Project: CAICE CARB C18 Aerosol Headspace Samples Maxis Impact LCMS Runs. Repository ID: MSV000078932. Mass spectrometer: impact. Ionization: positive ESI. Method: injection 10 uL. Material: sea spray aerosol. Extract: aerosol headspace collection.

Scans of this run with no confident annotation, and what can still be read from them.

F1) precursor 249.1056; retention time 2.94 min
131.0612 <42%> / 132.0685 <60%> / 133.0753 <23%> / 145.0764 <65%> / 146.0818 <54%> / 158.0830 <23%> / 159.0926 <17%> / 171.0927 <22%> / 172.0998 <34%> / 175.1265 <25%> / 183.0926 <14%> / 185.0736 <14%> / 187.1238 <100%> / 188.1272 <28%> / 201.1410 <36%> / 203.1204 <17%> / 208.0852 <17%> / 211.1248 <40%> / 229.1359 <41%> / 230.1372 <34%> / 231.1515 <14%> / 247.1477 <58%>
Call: Formula candidates: C13H17N2OS+ (score 0.27, explains 53%). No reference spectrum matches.

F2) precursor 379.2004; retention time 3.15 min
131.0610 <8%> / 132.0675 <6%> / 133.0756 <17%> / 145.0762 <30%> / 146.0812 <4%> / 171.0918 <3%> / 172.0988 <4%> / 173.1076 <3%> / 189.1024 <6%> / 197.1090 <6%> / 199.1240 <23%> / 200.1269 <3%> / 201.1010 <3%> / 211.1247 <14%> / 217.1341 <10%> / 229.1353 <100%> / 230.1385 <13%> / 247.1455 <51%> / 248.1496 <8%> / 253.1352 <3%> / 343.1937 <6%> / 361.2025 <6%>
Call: Formula candidates: C23H27N2O3+ (score 0.62, explains 88%). If right, neutral C23H26N2O3, [M+H]+. Assuming C23H27N2O3+: fragment formulas: 229.1353 C14H17N2O+, 217.1341 C13H17N2O+, 211.1247 C14H15N2+, 199.1240 C13H15N2+, 197.1090 C13H13N2+, 189.1024 C11H13N2O+, 133.0756 C8H9N2+. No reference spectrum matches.

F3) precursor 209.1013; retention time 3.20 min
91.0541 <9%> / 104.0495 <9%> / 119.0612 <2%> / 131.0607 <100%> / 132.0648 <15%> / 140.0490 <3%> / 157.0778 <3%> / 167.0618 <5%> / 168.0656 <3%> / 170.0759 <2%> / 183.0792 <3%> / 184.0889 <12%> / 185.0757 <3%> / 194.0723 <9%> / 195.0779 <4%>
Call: Formula candidates: C9H13N4O2+ (score 0.26, explains 53%). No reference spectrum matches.

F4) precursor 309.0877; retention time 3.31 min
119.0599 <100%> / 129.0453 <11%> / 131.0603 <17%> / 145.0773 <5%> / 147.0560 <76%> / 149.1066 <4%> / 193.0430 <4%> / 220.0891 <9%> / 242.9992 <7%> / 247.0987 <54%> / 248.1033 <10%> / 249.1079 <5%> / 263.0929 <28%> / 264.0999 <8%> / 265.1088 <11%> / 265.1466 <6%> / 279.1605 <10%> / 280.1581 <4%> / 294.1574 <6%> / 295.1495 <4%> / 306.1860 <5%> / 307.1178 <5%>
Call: Formula candidates: C17H13N2O4+ (score 0.09, explains 62%). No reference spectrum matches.

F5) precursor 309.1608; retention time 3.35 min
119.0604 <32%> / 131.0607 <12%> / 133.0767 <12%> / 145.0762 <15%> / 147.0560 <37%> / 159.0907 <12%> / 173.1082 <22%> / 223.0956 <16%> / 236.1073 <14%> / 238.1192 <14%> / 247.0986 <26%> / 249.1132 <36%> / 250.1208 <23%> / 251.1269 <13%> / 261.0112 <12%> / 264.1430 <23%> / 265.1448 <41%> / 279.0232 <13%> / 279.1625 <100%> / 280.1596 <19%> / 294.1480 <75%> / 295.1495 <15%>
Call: Mass differences fit CH3NO to 264.1430. Formula candidates: C19H21N2O2+ (score 0.24, explains 76%). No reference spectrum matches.

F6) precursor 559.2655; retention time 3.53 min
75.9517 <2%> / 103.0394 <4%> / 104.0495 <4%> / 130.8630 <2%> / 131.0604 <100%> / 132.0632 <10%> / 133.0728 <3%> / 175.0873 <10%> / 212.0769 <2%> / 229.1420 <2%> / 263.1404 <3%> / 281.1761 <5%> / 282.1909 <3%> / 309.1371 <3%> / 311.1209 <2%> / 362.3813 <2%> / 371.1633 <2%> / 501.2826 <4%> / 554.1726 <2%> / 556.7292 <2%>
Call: Formula candidates: C30H40KN4O4+ (score 0.72, explains 83%). If right, neutral C30H40N4O4, [M+K]+. Assuming C30H40KN4O4+: assigned ions: 501.2826 C30H37N4O3+, 104.0495 C7H6N+. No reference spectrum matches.

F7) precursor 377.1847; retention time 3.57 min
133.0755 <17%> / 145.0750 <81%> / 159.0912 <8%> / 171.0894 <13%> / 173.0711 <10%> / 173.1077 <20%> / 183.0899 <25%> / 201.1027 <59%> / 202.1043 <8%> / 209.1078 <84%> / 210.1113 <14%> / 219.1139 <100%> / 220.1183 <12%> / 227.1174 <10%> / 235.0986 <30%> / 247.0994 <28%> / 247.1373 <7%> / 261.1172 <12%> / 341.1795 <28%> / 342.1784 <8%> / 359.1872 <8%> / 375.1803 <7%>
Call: Formula candidates: C23H25N2O3+ (score 0.66, explains 86%). If right, neutral C23H24N2O3, [M+H]+. Assuming C23H25N2O3+: peaks explained: 227.1174 C14H15N2O+, 219.1139 C12H15N2O2+, 209.1078 C14H13N2+, 201.1027 C12H13N2O+, 183.0899 C12H11N2+, 173.1077 C11H13N2+, 173.0711 C10H9N2O+, 159.0912 C10H11N2+, 133.0755 C8H9N2+. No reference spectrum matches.

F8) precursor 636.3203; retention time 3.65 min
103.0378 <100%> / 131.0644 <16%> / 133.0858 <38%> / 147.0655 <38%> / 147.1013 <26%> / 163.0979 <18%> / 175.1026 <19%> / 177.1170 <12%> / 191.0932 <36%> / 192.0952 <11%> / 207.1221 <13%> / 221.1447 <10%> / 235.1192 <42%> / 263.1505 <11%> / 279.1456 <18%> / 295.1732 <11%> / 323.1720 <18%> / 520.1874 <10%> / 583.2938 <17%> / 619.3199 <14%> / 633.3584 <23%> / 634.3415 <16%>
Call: By mass alone: 103.0378 C4H7O3+. No confident formula. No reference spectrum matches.

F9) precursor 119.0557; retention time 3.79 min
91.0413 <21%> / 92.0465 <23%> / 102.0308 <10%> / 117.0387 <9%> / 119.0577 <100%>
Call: Likely formula C2H6N4O2 ([M+H]+, ion C2H7N4O2+).

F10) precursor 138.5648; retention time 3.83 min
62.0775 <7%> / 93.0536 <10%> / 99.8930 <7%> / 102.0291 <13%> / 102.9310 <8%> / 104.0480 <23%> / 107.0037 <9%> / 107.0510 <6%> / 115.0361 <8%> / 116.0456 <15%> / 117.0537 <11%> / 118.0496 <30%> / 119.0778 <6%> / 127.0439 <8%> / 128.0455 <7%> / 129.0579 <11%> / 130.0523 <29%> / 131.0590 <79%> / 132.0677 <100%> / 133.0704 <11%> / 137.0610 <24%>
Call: No confident formula. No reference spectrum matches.

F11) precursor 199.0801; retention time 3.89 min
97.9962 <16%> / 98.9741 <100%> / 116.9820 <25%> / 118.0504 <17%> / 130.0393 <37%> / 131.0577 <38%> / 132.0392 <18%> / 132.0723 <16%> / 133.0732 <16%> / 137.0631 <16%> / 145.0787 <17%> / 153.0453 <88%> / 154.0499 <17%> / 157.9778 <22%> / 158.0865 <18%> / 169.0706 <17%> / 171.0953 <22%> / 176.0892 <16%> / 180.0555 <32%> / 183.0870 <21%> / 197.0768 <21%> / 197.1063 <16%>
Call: Mass differences fit CH2O to 169.0706. No confident formula. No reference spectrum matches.

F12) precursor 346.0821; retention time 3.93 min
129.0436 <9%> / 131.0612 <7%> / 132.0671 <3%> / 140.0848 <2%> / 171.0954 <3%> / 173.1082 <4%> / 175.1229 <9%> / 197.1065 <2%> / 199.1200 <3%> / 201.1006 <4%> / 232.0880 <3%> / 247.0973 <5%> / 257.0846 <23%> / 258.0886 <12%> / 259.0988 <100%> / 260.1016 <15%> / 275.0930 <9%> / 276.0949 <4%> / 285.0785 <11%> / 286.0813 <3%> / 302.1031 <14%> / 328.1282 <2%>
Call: Formula candidates: C16H16N3O4S+ (score 0.11, explains 91%). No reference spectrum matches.

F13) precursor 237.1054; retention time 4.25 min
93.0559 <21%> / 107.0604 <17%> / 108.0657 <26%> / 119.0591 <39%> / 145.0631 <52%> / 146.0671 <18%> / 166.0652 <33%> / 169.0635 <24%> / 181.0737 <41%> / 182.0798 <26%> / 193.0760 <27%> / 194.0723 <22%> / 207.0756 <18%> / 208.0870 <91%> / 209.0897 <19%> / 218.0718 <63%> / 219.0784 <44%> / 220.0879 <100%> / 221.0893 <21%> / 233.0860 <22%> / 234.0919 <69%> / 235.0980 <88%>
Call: Mass differences fit C5H7NO3 to 108.0657. No confident formula. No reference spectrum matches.

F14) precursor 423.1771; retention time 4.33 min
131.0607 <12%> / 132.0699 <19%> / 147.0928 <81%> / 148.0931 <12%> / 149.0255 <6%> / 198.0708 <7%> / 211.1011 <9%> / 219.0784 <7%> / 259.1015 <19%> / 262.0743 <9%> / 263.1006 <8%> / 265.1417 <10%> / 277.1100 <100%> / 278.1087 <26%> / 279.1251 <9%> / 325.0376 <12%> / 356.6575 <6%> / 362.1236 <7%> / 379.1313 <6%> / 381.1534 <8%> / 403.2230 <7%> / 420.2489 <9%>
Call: Formula candidates: C17H31N2O8S+ (score 0.13, explains 88%). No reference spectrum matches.

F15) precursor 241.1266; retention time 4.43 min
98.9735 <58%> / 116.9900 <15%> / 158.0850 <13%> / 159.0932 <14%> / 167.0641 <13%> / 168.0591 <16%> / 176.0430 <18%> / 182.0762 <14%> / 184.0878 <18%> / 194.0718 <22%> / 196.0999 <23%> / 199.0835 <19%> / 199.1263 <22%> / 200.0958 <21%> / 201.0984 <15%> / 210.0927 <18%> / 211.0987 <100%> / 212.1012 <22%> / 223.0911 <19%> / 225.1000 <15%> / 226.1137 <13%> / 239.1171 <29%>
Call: No confident formula. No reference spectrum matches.

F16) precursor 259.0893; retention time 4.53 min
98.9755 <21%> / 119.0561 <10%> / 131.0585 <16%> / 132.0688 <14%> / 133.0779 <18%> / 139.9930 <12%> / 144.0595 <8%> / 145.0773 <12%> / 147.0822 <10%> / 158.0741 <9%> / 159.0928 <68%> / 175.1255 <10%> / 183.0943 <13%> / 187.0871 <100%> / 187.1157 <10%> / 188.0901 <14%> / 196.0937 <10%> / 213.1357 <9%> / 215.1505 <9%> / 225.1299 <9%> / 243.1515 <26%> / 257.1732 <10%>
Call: No confident formula. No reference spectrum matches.

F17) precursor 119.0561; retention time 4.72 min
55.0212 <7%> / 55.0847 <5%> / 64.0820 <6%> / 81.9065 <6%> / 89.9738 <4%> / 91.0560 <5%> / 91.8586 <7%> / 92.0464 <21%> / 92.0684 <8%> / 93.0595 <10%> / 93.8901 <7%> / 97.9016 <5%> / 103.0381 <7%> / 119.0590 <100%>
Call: Mass differences fit HCN to 92.0464. By mass alone: 103.0381 C4H7O3+. No confident formula. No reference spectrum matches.

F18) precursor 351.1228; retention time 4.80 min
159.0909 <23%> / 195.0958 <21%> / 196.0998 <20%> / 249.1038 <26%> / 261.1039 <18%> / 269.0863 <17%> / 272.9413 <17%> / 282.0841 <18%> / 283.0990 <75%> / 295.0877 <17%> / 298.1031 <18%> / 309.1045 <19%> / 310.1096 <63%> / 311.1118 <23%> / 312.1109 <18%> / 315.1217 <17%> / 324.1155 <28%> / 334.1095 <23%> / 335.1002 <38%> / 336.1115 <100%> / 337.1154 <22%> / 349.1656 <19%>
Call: Mass differences fit HCN to 324.1155. No confident formula. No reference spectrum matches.

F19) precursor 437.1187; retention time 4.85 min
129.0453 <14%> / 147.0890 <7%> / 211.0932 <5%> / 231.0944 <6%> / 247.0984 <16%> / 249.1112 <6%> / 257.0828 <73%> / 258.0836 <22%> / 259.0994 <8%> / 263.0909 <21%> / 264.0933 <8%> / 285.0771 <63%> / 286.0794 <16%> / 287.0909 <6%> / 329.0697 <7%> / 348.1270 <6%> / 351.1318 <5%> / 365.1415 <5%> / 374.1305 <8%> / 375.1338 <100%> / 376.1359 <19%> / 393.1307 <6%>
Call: Formula candidates: C20H25N2O5S2+ (score 0.10, explains 100%). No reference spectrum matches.

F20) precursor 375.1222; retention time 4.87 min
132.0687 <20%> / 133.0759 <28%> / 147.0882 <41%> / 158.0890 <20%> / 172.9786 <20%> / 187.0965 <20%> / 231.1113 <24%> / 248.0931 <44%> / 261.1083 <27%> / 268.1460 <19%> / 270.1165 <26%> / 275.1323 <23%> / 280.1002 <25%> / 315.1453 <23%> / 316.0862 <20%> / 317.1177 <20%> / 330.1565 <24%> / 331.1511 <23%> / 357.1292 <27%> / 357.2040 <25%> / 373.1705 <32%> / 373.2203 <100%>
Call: Tentative composition C25H21NaP+. Another ion of the same compound would help confirm this. Much of the strong signal is not assigned to this ion.

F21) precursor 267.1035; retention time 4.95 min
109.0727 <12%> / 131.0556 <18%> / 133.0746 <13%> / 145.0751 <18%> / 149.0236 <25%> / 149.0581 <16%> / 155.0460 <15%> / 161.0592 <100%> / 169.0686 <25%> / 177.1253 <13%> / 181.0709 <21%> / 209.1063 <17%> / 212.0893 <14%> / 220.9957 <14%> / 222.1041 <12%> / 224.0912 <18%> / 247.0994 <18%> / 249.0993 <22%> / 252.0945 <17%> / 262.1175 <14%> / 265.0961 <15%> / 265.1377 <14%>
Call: Mass differences fit HF to 247.0994. No confident formula. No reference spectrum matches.

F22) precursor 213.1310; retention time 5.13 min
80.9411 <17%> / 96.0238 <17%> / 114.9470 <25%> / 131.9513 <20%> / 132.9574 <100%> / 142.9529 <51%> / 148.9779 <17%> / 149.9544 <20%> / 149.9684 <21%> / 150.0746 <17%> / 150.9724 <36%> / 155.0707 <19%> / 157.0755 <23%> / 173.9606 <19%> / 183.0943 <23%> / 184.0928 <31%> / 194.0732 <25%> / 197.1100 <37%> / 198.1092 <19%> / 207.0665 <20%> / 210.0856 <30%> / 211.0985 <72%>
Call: No confident formula. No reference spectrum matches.
